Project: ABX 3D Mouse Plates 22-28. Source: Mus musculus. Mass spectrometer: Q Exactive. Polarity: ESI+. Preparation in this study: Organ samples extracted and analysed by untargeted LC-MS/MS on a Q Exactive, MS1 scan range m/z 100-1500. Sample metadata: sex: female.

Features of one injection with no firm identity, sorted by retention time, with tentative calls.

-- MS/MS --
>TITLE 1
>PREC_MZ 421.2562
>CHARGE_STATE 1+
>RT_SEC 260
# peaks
421.257[999] = C22H38NaO6+ (precursor)
404.254[26] = C22H37NaO5+•
403.247[191] = C22H36NaO5+
400.133[56]
94.902[20]
81.956[25]
67.045[24]
Assignment: Ion formula C22H38NaO6+; adduct and structure open. A better scan would help confirm this. Confidence 0.91.

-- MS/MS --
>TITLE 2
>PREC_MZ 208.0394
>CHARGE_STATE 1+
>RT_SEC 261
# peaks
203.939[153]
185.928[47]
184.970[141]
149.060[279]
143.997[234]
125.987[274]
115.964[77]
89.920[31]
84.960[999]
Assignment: Likely inorganic or metal-containing ion. Confidence 0.80.

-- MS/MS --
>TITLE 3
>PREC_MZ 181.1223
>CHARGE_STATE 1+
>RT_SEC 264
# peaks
181.122[999] = C11H17O2+ (precursor)
163.112[192] = C11H15O+
145.101[60] = C11H13+
140.068[37]
139.988[46]
139.075[41] = C8H11O2+
135.117[267] = C10H15+
123.081[21] = C8H11O+
121.101[67] = C9H13+
116.972[118]
107.086[126] = C8H11+
95.086[71] = C7H11+
93.070[42] = C7H9+
81.070[28] = C6H9+
Assignment: Likely Dihydroactinidiolide, CC1(C)CCCC2(C)OC(=O)C=C12 (C11H16O2, [M+H]+). Confidence 0.87.
Candidates for C11H16O2 [M+H]+, with the chance of each: Dihydroactinidiolide, CC1(C)CCCC2(C)OC(=O)C=C12 (87%); other (13%)

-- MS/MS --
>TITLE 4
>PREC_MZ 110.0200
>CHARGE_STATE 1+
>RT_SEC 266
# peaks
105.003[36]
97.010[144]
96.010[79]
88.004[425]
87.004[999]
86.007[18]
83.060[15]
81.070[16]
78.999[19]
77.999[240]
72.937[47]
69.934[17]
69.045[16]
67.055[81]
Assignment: Likely magnesium adduct ion: MgC2H4N3O+. Confidence 0.91.

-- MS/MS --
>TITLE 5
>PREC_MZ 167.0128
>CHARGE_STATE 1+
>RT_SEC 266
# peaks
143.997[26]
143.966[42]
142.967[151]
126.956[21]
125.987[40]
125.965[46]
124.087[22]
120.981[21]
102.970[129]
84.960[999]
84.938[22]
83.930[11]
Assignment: Likely inorganic or metal-containing ion. Confidence 0.80.

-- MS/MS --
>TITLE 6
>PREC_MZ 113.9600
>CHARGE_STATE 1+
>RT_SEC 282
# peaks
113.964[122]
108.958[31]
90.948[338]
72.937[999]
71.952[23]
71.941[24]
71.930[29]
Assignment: Likely inorganic or metal-containing ion. Confidence 0.80.

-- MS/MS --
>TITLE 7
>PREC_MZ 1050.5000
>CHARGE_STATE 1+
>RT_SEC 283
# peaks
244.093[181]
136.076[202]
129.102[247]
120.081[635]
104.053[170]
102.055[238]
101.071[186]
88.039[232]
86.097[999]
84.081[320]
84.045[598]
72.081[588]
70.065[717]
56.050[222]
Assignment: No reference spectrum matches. No confident formula. By mass alone: 136.076 C8H10NO+, 129.102 C6H13N2O+, 120.081 C8H10N+, 102.055 C4H8NO2+, 101.071 C4H9N2O+, 88.039 C3H6NO2+, 86.097 C5H12N+, 84.081 C5H10N+, 84.045 C4H6NO+, 72.081 C4H10N+, 70.065 C4H8N+, 56.050 C3H6N+. Commonly read as 136.076 (tyrosine immonium), 120.081 (phenylalanine immonium), 86.097 (leucine or isoleucine immonium), though other structures fit.

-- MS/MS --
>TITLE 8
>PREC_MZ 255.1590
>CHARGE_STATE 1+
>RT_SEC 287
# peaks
255.160[74] = C14H23O4+ (precursor)
232.928[110]
196.141[88]
195.138[999] = C12H19O2+
167.143[85] = C11H19O+
158.928[64]
151.148[137] = C11H19+
149.133[131] = C11H17+
139.075[156] = C8H11O2+
137.096[60] = C9H13O+
109.101[230] = C8H13+
95.086[61] = C7H11+
84.960[68]
57.070[101] = C4H9+
Assignment: Likely formula C14H22O4 ([M+H]+, ion C14H23O4+). Confidence 0.89.

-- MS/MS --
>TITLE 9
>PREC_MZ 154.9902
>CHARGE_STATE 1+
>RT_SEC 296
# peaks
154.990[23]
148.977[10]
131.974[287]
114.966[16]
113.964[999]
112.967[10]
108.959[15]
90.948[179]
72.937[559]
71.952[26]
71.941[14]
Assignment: Likely inorganic or metal-containing ion. Confidence 0.80.

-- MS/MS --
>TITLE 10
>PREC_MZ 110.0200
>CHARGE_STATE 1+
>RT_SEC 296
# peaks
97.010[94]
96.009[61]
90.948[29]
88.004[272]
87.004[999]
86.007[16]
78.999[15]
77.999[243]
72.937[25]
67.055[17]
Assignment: Likely magnesium adduct ion: MgC2H4N3O+. A better scan would help confirm this. Confidence 0.89.

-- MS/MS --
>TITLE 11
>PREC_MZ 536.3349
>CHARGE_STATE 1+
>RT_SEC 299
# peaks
518.326[55] = C26H49NO7P+
439.496[41]
299.729[40]
257.799[37]
184.073[999] = C5H15NO4P+
125.000[45] = C2H6O4P+
104.107[727] = C5H14NO+
97.857[31]
86.097[175] = C5H12N+
60.081[36]
Assignment: Tentatively the lipid LPC 18:2;O (C26H50NO8P, [M+H]+). Confidence 0.95.

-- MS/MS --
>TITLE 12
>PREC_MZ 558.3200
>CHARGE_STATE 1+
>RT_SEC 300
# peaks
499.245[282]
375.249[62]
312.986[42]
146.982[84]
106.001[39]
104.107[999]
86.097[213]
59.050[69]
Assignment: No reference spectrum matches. No confident formula. By mass alone: 104.107 C5H14NO+, 86.097 C5H12N+, 59.050 C3H7O+. Commonly read as 104.107 (choline), 86.097 (leucine or isoleucine immonium), though other structures fit.

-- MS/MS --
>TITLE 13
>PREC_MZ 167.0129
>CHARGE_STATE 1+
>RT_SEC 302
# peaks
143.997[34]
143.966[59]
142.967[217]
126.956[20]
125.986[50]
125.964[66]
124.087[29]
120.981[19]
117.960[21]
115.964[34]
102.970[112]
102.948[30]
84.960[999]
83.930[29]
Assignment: Likely inorganic or metal-containing ion. Confidence 0.80.

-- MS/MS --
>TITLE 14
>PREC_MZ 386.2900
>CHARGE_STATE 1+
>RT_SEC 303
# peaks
386.290[185] = C21H40NO5+ (precursor)
308.761[43]
105.070[999] = C8H9+
85.029[374] = C4H5O2+
Assignment: Ion formula C21H40NO5+; adduct and structure open. A better scan would help confirm this. Confidence 0.97.

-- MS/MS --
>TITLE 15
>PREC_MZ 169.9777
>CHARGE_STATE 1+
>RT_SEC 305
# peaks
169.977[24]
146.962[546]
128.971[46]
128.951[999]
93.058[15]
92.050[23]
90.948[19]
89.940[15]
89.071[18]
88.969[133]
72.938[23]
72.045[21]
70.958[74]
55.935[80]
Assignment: Likely inorganic or metal-containing ion. Confidence 0.80.
